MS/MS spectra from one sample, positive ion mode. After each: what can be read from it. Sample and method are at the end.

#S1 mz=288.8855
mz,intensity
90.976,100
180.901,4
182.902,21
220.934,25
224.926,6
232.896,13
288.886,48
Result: Reads as inorganic or metal-containing ion. (p = 0.65). RT 0.6 min.

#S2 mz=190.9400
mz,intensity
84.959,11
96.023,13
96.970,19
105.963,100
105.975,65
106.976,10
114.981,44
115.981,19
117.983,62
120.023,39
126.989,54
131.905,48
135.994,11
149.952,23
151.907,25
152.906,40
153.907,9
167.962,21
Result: Reads as inorganic or metal-containing ion. (p = 0.65). RT 0.6 min.

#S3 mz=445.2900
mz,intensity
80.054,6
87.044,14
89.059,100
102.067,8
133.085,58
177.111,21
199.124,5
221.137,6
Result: Candidate ion formulas, none certain: C25H42NaO5+, score 0.29. Low-mass fragments fit 133.085 C6H13O3+, 89.059 C4H9O2+, 87.044 C4H7O2+. Possible markers: 133.085 (polyethylene glycol unit), 89.059 (polyethylene glycol unit). RT 5.2 min.

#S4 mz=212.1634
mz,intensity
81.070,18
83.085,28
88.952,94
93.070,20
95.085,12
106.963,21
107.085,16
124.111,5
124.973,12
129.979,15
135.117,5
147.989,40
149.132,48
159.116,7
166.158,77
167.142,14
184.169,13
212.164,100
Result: Ion formula C12H22NO2+; adduct and structure open. (p = 1.00). RT 8.2 min.
Peaks: m/z 212.164 precursor; m/z 184.169 C11H22NO+ loss of CO; m/z 167.142 C11H19O+ loss of CH3NO; m/z 166.158 C11H20N+ loss of CH2O2; m/z 159.116 C12H15+ loss of 2 H2O + NH3; m/z 149.132 C11H17+ loss of CH5NO2; m/z 135.117 C10H15+ loss of C2H7NO2; m/z 124.111 C8H14N+ loss of C4H8O2; m/z 107.085 C8H11+; m/z 95.085 C7H11+; m/z 93.070 C7H9+; m/z 83.085 C6H11+; m/z 81.070 C6H9+
Structure candidates, most likely first: azacyclotridecane-2,13-dione, O=C1CCCCCCCCCCC(=O)N1 as [M+H]+: 0.16; 12-amino-12-oxododecanoic acid, NC(=O)CCCCCCCCCCC(=O)O as [M+H-H2O]+ (in silico): 0.09; other: 0.75

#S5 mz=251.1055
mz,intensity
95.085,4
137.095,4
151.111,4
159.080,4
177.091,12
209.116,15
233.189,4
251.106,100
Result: Low-mass fragments fit 137.095 C9H13O+, 95.085 C7H11+. RT 10.2 min.

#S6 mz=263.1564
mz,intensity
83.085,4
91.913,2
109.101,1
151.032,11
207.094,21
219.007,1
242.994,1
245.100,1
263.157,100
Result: Ion C15H23N2S+, likely [M+H]+ of C15H22N2S; structure open. (p = 0.83). RT 10.6 min.
Peaks: m/z 263.157 precursor; m/z 207.094 C11H15N2S+ loss of C4H8; m/z 151.032 C7H7N2S+; m/z 109.101 C8H13+; m/z 83.085 C6H11+
Structure candidates for C15H22N2S [M+H]+, most likely first: N,N-dibutyl-1,3-benzothiazol-2-amine, CCCCN(CCCC)c1nc2ccccc2s1: 0.48; 1-butyl-2-butylsulfanylbenzimidazole, CCCCSc1nc2ccccc2n1CCCC: 0.18; other: 0.34

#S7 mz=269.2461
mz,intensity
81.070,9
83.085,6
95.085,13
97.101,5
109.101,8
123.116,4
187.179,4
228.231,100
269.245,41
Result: Ion formula C17H33O2+; adduct and structure open. Much of the strong signal is not assigned to this ion. RT 10.8 min.

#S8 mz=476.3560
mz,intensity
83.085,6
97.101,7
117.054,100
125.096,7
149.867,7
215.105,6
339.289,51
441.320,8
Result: Tentative composition C25H50NO7+. (p = 0.84). RT 11.1 min.
Peaks: m/z 441.320 C25H45O6+ loss of H2O + NH3; m/z 339.289 C21H39O3+; m/z 215.105 C14H15O2+; m/z 125.096 C8H13O+; m/z 117.054 C5H9O3+; m/z 97.101 C7H13+; m/z 83.085 C6H11+
Structure candidates for C25H46O7 [M+NH4]+, most likely first: [2-acetyloxy-3-(2-acetyloxyhexadecoxy)propyl] acetate, CCCCCCCCCCCCCCC(COCC(COC(C)=O)OC(C)=O)OC(C)=O: 0.21; CCCCCCCCCCCCCCCC(CC(=O)OC(CO)COC(C)=O)OC(C)=O: 0.10; other: 0.69

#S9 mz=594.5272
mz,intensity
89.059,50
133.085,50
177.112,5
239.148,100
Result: Low-mass fragments fit 133.085 C6H13O3+, 89.059 C4H9O2+. Possible markers: 133.085 (polyethylene glycol unit), 89.059 (polyethylene glycol unit). RT 11.9 min.

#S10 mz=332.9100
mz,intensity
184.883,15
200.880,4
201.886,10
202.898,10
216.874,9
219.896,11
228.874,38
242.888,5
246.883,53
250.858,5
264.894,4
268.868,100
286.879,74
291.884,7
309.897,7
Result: Reads as inorganic or metal-containing ion. (p = 0.80). RT 13.1 min.

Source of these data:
Source given for the study: environmental samples
MS platform: Q Exactive
Study design: Non-targeted LC-MS/MS of dissolved organic matter extracted from Amazon rain-forest soil water. Samples appear to be taken at several sites, replicate plots and depths or times, alongside blanks and QC runs.
Material: soil dissolved organic matter
Method: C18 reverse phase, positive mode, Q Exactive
Extract: solid phase extraction (PPL), methanol
Setting: Amazon rain-forest soil
Data set: Soil DOM
Keywords: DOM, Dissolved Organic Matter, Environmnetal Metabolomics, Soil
